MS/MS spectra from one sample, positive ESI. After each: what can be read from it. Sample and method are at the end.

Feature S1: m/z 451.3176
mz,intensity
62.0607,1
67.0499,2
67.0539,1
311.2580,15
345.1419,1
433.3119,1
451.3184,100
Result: Ranked ion formulas (unconfirmed): C25H43N2O5+ 0.09. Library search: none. RT = 26.6 min

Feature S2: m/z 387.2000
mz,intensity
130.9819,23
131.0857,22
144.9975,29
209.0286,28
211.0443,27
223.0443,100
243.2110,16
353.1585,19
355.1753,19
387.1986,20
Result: Mass differences fit CH4O to 355.1753. Low-mass fragments fit 131.0857 C10H11+. No confident formula. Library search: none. RT = 26.6 min

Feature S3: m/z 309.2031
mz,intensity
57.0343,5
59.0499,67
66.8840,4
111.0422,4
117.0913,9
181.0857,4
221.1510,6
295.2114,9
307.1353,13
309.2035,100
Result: Fragment formulas: 221.1510 C12H22NaO2+, 117.0913 C6H13O2+, 59.0499 C3H7O+, 57.0343 C3H5O+. Tentatively 2,2,4-Trimethyl-1,3-pentadienol diisobutyrate, CC(C)C(=O)OCC(C)(C)C(OC(=O)C(C)C)C(C)C (C16H30O4, [M+Na]+). Confidence 0.51. RT = 26.6 min.
Ranked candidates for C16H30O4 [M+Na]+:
  2,2,4-Trimethyl-1,3-pentadienol diisobutyrate, CC(C)C(=O)OCC(C)(C)C(OC(=O)C(C)C)C(C)C (0.51)
  something else (0.49)

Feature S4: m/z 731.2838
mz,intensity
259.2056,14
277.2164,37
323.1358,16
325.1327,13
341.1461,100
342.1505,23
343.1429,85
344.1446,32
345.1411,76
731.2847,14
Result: Ranked ion formulas (unconfirmed): C27H47N4O19+ 0.25. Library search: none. RT = 26.6 min

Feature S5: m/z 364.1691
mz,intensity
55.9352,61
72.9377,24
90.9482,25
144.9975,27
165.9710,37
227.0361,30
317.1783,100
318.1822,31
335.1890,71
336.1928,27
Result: Probably not a sample metabolite as such: iron adduct ion, FeC17H30N3O2+. Confidence 0.78. RT = 26.6 min

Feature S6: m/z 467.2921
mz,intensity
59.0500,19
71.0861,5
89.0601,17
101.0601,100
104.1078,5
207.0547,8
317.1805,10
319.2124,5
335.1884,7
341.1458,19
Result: Low-mass fragments fit 101.0601 C5H9O2+, 89.0601 C4H9O2+. Possible markers: 89.0601 (polyethylene glycol unit). No confident formula. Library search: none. RT = 26.6 min

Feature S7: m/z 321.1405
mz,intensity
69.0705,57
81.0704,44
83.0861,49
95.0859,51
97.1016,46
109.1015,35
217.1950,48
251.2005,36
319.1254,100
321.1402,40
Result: Low-mass fragments fit 95.0859 C7H11+, 83.0861 C6H11+, 69.0705 C5H9+. Ranked ion formulas (unconfirmed): C22H22Cl+ 0.43. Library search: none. RT = 26.6 min

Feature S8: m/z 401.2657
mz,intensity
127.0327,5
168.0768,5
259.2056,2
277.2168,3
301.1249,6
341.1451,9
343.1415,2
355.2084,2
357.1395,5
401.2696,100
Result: Low-mass fragments fit 168.0768 C7H10N3O2+. No confident formula. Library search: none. RT = 26.7 min

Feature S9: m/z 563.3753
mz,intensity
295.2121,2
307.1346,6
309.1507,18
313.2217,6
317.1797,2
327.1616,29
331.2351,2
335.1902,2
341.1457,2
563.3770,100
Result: Tentative composition C27H56NaO10+. Another ion of the same compound would help confirm this. RT = 26.7 min

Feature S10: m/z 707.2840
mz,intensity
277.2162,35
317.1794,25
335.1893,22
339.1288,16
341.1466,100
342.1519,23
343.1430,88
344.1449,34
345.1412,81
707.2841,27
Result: Ranked ion formulas (unconfirmed): C34H47N2O12S+ 0.25. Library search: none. RT = 26.7 min

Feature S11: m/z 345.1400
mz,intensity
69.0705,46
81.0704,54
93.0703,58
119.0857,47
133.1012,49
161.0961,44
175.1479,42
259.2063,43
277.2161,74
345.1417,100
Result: Low-mass fragments fit 133.1012 C10H13+, 93.0703 C7H9+, 81.0704 C6H9+. No confident formula. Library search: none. RT = 26.7 min

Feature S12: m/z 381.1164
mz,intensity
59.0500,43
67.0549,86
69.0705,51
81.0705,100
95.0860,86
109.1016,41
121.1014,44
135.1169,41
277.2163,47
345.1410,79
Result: Mass differences fit HCl to 345.1410. Low-mass fragments fit 95.0860 C7H11+, 81.0705 C6H9+, 67.0549 C5H7+. No confident formula. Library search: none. RT = 26.7 min

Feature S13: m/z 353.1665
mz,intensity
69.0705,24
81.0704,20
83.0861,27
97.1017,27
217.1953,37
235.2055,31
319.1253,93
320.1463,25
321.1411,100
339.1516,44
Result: Mass differences fit CH4O to 321.1411. Low-mass fragments fit 97.1017 C7H13+, 83.0861 C6H11+, 69.0705 C5H9+. Ranked ion formulas (unconfirmed): C23H26ClO+ 0.23. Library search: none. RT = 26.7 min

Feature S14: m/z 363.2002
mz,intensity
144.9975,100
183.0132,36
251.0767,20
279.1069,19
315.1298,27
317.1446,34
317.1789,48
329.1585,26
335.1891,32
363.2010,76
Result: No confident formula. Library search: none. RT = 26.7 min

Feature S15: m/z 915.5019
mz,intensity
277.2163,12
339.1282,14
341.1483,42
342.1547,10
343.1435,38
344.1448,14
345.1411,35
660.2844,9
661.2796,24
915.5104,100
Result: No confident formula. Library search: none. RT = 26.7 min

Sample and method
Species: Bathymodiolus azoricus
MS platform: Q Exactive
Preparation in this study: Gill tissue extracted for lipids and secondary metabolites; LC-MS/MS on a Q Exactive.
Material: gill tissue
Study: Bathymodiolus comp
